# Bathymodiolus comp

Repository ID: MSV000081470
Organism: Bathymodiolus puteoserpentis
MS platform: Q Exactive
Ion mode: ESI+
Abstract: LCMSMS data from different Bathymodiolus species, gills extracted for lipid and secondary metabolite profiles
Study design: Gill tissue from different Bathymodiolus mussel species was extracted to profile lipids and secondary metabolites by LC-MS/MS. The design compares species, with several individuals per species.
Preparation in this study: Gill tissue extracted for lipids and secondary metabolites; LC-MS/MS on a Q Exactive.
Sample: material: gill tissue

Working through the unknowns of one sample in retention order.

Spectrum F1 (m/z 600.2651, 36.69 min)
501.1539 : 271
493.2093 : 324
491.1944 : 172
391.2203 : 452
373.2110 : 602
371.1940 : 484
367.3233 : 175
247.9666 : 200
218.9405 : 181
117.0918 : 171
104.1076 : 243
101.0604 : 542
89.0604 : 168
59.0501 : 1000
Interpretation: Small ions: 117.0918 C6H13O2+, 104.1076 C5H14NO+, 101.0604 C5H9O2+, 89.0604 C4H9O2+. Commonly read as 104.1076 (choline), 89.0604 (polyethylene glycol unit), though other structures fit.

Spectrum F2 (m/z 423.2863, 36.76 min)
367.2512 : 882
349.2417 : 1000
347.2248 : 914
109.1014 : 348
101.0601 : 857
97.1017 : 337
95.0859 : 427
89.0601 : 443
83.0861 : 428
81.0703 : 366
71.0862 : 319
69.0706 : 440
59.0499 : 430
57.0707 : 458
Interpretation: Best ion formula, uncertain: C23H44KO4+. This ion alone may not settle the call. (p = 0.53).
Peak assignments: m/z 57.0707 C4H9+; m/z 59.0499 C3H7O+; m/z 69.0706 C5H9+; m/z 71.0862 C5H11+; m/z 81.0703 C6H9+; m/z 83.0861 C6H11+; m/z 95.0859 C7H11+; m/z 97.1017 C7H13+; m/z 101.0601 C5H9O2+; m/z 109.1014 C8H13+

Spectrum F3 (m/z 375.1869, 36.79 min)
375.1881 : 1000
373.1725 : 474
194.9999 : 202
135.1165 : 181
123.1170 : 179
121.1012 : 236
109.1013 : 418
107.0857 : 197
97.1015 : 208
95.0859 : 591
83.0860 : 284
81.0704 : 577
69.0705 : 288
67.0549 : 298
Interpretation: Tentative formulas, best first: C15H27N4O7+ (score 0.61, explains 80%); C14H31O11+ (score 0.39, explains 76%). If right, neutral C15H26N4O7, [M+H]+. If C15H27N4O7+: assigned ions: 135.1165 C10H15+, 123.1170 C9H15+, 121.1012 C9H13+, 109.1013 C8H13+, 107.0857 C8H11+, 97.1015 C7H13+, 95.0859 C7H11+, 83.0860 C6H11+, 81.0704 C6H9+, 69.0705 C5H9+, 67.0549 C5H7+.

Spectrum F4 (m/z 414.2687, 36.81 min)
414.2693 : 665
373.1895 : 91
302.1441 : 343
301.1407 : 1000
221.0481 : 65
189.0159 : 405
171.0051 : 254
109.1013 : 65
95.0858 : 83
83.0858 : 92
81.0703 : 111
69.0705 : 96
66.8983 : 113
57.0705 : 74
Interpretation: Composition C24H38NaO4+; not identified further. What was isolated is the M+1 isotope of that ion.

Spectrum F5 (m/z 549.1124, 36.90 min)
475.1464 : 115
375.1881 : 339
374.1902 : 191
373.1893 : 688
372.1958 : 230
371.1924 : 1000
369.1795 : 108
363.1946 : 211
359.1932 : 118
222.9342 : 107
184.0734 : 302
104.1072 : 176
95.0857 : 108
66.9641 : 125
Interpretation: Small ions: 104.1072 C5H14NO+, 95.0857 C7H11+. Commonly read as 104.1072 (choline), though other structures fit.

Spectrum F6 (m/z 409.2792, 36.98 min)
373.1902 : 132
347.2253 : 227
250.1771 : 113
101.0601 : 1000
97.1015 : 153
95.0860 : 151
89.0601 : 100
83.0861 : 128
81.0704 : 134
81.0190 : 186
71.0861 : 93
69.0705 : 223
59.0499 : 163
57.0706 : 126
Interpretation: Ion C20H41O8+, likely [M+H]+ of C20H40O8; structure open. Likely class: Carboxylic acids and derivatives. This scan alone may not settle the call. (p = 0.89).
Peak assignments: m/z 57.0706 C4H9+; m/z 59.0499 C3H7O+; m/z 69.0705 C5H9+; m/z 71.0861 C5H11+; m/z 81.0190 CH5O4+; m/z 81.0704 C6H9+; m/z 83.0861 C6H11+; m/z 89.0601 C4H9O2+; m/z 95.0860 C7H11+; m/z 97.1015 C7H13+; m/z 101.0601 C5H9O2+

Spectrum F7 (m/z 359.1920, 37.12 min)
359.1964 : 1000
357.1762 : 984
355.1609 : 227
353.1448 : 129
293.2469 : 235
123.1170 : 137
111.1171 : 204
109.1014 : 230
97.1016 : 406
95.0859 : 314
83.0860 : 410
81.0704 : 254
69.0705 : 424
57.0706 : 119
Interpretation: Tentative formulas, best first: C24H24FN2+ (score 0.75, explains 72%); C14H31O10+ (score 0.25, explains 72%). If right, neutral C24H23FN2, [M+H]+. If C24H24FN2+: assigned ions: 123.1170 C9H15+, 111.1171 C8H15+, 109.1014 C8H13+, 97.1016 C7H13+, 95.0859 C7H11+, 83.0860 C6H11+, 81.0704 C6H9+, 69.0705 C5H9+, 57.0706 C4H9+.

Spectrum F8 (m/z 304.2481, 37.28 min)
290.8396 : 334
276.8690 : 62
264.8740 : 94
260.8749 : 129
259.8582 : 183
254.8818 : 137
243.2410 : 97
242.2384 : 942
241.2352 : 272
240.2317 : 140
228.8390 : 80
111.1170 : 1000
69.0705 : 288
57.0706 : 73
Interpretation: Tentatively 2,2,4-Trimethyl-1,3-pentadienol diisobutyrate, CC(C)C(=O)OCC(C)(C)C(OC(=O)C(C)C)C(C)C (C16H30O4, [M+NH4]+).

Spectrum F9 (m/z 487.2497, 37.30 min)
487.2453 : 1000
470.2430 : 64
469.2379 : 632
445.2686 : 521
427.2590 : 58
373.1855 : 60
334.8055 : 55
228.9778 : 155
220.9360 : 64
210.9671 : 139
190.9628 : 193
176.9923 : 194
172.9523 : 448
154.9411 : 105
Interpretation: Unknown.

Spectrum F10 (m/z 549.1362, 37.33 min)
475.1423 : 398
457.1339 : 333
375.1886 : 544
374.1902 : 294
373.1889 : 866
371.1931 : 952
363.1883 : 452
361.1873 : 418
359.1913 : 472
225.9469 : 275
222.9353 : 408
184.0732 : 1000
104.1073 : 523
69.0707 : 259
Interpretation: Small ions: 104.1073 C5H14NO+. Commonly read as 104.1073 (choline), though other structures fit.

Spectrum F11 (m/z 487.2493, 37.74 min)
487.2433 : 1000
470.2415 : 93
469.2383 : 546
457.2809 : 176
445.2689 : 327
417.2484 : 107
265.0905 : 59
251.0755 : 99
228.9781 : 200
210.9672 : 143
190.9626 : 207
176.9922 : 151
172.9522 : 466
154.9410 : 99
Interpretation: No annotation.

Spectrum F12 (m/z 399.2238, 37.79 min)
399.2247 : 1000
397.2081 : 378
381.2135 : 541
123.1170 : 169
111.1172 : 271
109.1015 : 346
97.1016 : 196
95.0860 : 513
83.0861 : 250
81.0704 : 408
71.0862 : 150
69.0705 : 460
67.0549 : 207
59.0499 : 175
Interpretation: Mass differences fit H2O to 381.2135. Tentative formulas, best first: C18H31N4O6+ (score 0.89, explains 89%). If right, neutral C18H30N4O6, [M+H]+. If C18H31N4O6+: fragment formulas: 381.2135 C18H29N4O5+, 123.1170 C9H15+, 111.1172 C8H15+, 109.1015 C8H13+, 97.1016 C7H13+, 95.0860 C7H11+, 83.0861 C6H11+, 81.0704 C6H9+, 71.0862 C5H11+, 69.0705 C5H9+, 67.0549 C5H7+, 59.0499 C3H7O+.

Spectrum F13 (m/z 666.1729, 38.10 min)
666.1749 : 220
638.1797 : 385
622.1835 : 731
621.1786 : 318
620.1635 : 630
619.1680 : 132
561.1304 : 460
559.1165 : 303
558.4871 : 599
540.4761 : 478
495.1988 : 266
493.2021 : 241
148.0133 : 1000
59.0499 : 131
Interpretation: Mass differences fit CO to 638.1797.

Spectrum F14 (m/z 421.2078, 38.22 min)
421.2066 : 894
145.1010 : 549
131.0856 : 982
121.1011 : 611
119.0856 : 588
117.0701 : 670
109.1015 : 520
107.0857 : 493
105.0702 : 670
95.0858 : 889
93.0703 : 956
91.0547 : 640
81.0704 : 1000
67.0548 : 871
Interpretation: Tentative formulas, best first: C19H33O10+ (score 0.61, explains 91%); C20H29N4O6+ (score 0.39, explains 91%). If right, neutral C19H32O10, [M+H]+. If C19H33O10+: fragment formulas: 145.1010 C11H13+, 131.0856 C10H11+, 121.1011 C9H13+, 119.0856 C9H11+, 117.0701 C9H9+, 109.1015 C8H13+, 107.0857 C8H11+, 105.0702 C8H9+, 95.0858 C7H11+, 93.0703 C7H9+, 91.0547 C7H7+, 81.0704 C6H9+, 67.0548 C5H7+. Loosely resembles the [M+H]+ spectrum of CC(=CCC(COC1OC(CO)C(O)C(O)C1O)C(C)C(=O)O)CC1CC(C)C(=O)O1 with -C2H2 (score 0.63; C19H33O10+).

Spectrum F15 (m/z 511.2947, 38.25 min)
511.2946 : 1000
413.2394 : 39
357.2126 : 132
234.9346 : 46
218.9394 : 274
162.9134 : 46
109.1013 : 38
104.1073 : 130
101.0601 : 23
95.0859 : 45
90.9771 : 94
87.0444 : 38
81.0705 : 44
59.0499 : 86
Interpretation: Best ion formula, uncertain: C29H45NaO4P+. This ion alone may not settle the call.

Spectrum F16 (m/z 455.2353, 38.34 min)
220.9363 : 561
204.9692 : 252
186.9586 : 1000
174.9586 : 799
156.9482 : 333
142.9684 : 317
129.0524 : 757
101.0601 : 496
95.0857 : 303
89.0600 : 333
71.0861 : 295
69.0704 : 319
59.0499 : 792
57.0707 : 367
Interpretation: Small ions: 101.0601 C5H9O2+, 95.0857 C7H11+, 89.0600 C4H9O2+, 71.0861 C5H11+, 69.0704 C5H9+. Commonly read as 89.0600 (polyethylene glycol unit), though other structures fit.

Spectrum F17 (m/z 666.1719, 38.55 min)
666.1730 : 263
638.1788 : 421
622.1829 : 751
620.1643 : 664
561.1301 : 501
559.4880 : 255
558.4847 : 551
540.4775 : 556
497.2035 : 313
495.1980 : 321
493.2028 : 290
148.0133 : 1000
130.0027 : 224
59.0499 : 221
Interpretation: Mass differences fit CO to 638.1788, CO2 to 622.1829.

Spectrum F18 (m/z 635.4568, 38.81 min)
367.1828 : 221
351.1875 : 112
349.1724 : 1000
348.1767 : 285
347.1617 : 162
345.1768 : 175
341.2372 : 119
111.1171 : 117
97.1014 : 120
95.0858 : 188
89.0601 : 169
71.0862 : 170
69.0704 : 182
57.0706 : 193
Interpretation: Small ions: 111.1171 C8H15+, 97.1014 C7H13+, 95.0858 C7H11+, 89.0601 C4H9O2+, 71.0862 C5H11+, 69.0704 C5H9+, 57.0706 C4H9+. Commonly read as 89.0601 (polyethylene glycol unit), though other structures fit.

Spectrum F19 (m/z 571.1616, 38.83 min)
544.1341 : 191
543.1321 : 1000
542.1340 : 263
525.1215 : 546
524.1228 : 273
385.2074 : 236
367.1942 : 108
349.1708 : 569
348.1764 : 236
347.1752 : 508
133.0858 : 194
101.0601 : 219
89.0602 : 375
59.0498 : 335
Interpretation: Mass differences fit C2H4 to 543.1321, C2H6O to 525.1215. Small ions: 101.0601 C5H9O2+, 89.0602 C4H9O2+, 59.0498 C3H7O+. Commonly read as 89.0602 (polyethylene glycol unit), though other structures fit.

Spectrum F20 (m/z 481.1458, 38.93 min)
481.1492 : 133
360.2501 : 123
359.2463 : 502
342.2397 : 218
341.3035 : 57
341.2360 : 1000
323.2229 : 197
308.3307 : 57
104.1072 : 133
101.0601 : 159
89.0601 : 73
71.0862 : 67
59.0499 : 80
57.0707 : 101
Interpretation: Small ions: 104.1072 C5H14NO+, 101.0601 C5H9O2+, 89.0601 C4H9O2+, 71.0862 C5H11+, 59.0499 C3H7O+.

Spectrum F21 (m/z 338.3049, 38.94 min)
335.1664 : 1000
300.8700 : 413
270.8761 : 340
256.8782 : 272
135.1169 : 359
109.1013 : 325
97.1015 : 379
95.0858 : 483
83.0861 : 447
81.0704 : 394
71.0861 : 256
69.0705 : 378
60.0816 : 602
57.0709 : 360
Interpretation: Composition C21H40NO2+; not identified further. (p = 0.96).
Peak assignments: m/z 57.0709 C4H9+; m/z 69.0705 C5H9+; m/z 71.0861 C5H11+; m/z 81.0704 C6H9+; m/z 83.0861 C6H11+; m/z 95.0858 C7H11+; m/z 97.1015 C7H13+; m/z 109.1013 C8H13+; m/z 135.1169 C10H15+

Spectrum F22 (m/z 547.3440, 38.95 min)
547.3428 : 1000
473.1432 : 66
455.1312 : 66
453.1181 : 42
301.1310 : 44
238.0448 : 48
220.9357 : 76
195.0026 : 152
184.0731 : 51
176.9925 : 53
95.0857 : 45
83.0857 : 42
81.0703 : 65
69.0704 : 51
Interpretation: Small ions: 95.0857 C7H11+, 83.0857 C6H11+, 81.0703 C6H9+, 69.0704 C5H9+.

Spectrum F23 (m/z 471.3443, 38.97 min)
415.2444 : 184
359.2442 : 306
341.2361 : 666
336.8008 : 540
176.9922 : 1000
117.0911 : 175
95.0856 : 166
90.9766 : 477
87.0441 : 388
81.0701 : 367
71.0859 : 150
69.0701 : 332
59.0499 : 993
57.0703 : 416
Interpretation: Small ions: 117.0911 C6H13O2+, 95.0856 C7H11+, 87.0441 C4H7O2+, 81.0701 C6H9+, 71.0859 C5H11+, 69.0701 C5H9+, 59.0499 C3H7O+, 57.0703 C4H9+.

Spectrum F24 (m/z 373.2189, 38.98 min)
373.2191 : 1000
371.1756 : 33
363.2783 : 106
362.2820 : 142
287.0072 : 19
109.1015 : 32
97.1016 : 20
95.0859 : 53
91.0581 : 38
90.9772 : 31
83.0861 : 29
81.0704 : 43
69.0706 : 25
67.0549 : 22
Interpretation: Small ions: 109.1015 C8H13+, 97.1016 C7H13+, 95.0859 C7H11+, 83.0861 C6H11+, 81.0704 C6H9+, 69.0706 C5H9+, 67.0549 C5H7+.

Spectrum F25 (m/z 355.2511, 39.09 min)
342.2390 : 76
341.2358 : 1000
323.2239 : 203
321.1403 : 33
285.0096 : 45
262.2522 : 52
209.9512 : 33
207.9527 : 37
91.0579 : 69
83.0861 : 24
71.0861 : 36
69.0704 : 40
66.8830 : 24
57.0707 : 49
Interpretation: Tentative formulas, best first: C19H36N2O2P+ (score 0.09, explains 39%).

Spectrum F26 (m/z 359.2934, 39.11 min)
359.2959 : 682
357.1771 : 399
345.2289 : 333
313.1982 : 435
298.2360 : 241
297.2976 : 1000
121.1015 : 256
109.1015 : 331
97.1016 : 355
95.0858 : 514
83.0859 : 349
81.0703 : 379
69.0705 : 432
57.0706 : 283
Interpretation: Best ion formula, uncertain: C24H39O2+. This scan alone may not settle the call. (p = 0.73).
Peak assignments: m/z 57.0706 C4H9+; m/z 69.0705 C5H9+; m/z 81.0703 C6H9+; m/z 83.0859 C6H11+; m/z 95.0858 C7H11+; m/z 97.1016 C7H13+; m/z 109.1015 C8H13+; m/z 121.1015 C9H13+; m/z 359.2959 C24H39O2+ (precursor)

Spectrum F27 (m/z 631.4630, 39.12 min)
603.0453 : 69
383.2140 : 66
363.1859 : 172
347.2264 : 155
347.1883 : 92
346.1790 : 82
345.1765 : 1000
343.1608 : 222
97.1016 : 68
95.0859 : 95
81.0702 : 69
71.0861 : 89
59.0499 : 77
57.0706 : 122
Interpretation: Small ions: 97.1016 C7H13+, 95.0859 C7H11+, 81.0702 C6H9+, 71.0861 C5H11+.

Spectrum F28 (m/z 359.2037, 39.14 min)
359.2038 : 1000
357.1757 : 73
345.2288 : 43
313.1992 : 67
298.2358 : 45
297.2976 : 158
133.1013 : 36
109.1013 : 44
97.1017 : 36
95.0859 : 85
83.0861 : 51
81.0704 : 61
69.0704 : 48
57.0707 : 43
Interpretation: Best ion formula, uncertain: C16H32NaO7+. The call may need more than this one scan. (p = 0.61).
Peak assignments: m/z 57.0707 C4H9+; m/z 69.0704 C5H9+; m/z 81.0704 C6H9+; m/z 83.0861 C6H11+; m/z 95.0859 C7H11+; m/z 97.1017 C7H13+; m/z 109.1013 C8H13+; m/z 133.1013 C10H13+; m/z 313.1992 C15H30NaO5+; m/z 359.2038 C16H32NaO7+ (precursor)

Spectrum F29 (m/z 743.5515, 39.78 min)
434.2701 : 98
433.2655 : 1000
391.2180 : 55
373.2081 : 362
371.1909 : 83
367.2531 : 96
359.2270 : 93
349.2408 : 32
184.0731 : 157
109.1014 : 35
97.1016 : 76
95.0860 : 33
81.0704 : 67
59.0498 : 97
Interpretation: Small ions: 97.1016 C7H13+, 81.0704 C6H9+, 59.0498 C3H7O+.
